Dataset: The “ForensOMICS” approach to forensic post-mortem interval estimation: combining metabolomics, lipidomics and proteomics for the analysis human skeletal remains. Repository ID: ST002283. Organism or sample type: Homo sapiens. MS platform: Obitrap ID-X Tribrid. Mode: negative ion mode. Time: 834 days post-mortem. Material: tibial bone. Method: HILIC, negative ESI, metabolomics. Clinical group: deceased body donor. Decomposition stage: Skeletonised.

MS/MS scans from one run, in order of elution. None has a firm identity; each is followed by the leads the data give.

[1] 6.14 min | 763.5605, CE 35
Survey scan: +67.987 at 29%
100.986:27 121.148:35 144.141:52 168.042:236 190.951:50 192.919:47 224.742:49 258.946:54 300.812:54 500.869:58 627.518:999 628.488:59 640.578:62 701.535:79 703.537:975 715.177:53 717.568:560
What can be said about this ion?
Tentative composition C40H80N2O9P-. This scan alone may not settle the call.

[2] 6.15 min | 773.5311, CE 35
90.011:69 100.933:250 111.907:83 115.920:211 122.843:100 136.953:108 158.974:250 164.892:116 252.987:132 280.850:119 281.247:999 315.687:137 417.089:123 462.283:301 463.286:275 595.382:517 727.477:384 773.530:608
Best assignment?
Tentative composition C42H78O10P-. This scan alone may not settle the call. The spectrum may be mixed.

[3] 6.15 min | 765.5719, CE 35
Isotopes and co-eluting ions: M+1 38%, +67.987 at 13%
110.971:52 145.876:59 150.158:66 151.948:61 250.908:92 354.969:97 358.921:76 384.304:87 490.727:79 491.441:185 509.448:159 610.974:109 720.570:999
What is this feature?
Tentative composition C40H80N2O9P-. The selected precursor is its M+2 isotope peak.

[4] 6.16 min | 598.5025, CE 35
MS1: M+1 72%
75.019:185 119.926:211 522.489:330[C33H64NO3- (C2H4O3 lost)] 552.498:999[C34H66NO4- (CH2O2 lost)]
Best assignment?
Tentative composition C35H68NO6-. Estimated probability 0.73.

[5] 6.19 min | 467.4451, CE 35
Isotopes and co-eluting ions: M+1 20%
130.037:141 199.169:684[C12H23O2-] 227.200:451[C14H27O2-] 228.000:159 248.178:156 275.932:150 339.339:150 467.444:999[C30H59O3- (precursor)]
What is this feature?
C30H59O3-; most likely C30H60O3 as [M-H]-. No structure assigned. Likely class: Fatty Acyls. This scan alone may not settle the call. Estimated probability 0.70.

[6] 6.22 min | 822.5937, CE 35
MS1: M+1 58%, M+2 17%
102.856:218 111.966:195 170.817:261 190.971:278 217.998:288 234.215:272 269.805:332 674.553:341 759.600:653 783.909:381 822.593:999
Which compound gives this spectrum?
Ion formula C43H84NO13-; adduct and structure open. This ion alone may not settle the call.

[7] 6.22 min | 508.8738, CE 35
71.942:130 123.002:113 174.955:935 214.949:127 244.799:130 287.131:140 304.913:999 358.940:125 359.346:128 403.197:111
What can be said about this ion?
Reads as inorganic or metal-containing ion. Estimated probability 0.65. The spectrum may be mixed.

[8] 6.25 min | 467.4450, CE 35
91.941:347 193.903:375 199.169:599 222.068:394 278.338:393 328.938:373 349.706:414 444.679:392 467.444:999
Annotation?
Tentative composition C30H59O3-. This scan alone may not settle the call. Much of the strong signal is not assigned to this ion.
